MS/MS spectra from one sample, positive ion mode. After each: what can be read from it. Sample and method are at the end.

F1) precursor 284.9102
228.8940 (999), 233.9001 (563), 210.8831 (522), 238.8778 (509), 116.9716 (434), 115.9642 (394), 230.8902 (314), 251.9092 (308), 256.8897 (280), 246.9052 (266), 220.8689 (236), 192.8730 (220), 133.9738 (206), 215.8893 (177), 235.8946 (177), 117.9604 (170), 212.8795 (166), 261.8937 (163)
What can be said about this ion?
Likely inorganic or metal-containing ion. Confidence 0.80. Eluted at 11.6 min.

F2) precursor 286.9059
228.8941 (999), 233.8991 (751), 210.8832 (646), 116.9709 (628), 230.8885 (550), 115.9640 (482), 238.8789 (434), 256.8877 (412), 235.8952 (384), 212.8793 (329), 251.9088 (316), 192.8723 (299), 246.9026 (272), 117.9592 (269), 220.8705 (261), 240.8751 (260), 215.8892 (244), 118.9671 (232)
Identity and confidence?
Likely inorganic or metal-containing ion. Confidence 0.80. Eluted at 11.4 min.

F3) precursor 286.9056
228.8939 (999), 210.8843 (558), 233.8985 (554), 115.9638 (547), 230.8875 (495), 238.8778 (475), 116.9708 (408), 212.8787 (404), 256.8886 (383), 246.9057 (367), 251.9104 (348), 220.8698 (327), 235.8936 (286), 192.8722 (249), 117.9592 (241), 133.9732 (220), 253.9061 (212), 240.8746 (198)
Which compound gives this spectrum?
Likely inorganic or metal-containing ion. Confidence 0.80. Eluted at 11.5 min.

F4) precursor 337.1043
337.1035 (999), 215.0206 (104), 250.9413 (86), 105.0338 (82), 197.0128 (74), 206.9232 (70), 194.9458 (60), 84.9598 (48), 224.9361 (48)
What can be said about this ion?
Best ion formula, uncertain: C18H18NaO5+. This scan alone may not settle the call. Eluted at 12.3 min.

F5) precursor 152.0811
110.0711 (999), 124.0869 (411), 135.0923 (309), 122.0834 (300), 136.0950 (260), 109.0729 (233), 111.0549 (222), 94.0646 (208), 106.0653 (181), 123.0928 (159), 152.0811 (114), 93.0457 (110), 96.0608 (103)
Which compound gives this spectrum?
Likely formula C7H9N3O ([M+H]+, ion C7H10N3O+). Confidence 0.85. Eluted at 12.1 min.
Fragment ions: m/z 93.0457 C5H5N2+ loss of C2H5NO | m/z 94.0646 C6H8N+ loss of CH2N2O | m/z 110.0711 C5H8N3+ loss of C2H2O | m/z 111.0549 C5H7N2O+ loss of C2H3N | m/z 124.0869 C6H10N3+ loss of CO | m/z 152.0811 C7H10N3O+ precursor
Structure candidates for C7H11N3O2 [M+H-H2O]+, most likely first: 1-Methyl-L-histidine, Cn1cnc(CC(N)C(=O)O)c1: 0.17 | none of these: 0.83

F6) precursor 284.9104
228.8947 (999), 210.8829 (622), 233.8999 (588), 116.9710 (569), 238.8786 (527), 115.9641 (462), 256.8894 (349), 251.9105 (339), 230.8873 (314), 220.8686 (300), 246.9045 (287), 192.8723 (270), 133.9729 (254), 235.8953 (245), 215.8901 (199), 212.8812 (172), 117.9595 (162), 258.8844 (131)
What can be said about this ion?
Likely inorganic or metal-containing ion. Confidence 0.80. Eluted at 11.5 min.

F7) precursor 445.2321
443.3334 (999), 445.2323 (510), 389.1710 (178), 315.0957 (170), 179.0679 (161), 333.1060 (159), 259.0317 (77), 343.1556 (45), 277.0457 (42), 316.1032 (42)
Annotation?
Best ion formula, uncertain: C20H39NaO7P+. Eluted at 11.7 min.

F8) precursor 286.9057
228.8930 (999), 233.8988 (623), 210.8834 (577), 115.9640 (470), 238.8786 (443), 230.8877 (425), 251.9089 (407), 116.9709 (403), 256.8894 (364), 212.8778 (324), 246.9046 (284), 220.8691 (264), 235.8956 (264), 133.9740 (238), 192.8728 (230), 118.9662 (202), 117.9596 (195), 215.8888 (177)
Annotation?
Likely inorganic or metal-containing ion. Confidence 0.80. Eluted at 11.5 min.

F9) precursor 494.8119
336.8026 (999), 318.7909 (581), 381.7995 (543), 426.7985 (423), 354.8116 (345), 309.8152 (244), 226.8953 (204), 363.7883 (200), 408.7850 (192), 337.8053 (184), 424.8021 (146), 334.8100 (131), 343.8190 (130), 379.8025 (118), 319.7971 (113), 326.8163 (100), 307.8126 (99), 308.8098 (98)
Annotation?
Likely inorganic or metal-containing ion. Confidence 0.80. Eluted at 12.0 min.

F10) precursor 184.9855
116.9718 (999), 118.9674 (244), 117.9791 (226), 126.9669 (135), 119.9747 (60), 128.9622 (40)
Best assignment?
Likely inorganic or metal-containing ion. Confidence 0.80. Eluted at 11.4 min.

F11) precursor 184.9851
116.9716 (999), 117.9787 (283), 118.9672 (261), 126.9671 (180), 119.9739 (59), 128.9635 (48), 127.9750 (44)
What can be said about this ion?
Likely inorganic or metal-containing ion. Confidence 0.80. Eluted at 11.5 min.

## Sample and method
Source: Homo sapiens
Instrument: maXis
Preparation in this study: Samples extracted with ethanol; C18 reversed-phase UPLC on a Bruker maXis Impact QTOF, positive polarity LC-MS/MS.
Material: oral cavity swab
Clinical group: healthy late preterm infant
Method: C18 RP-UPLC maXis Impact positive mode
MassIVE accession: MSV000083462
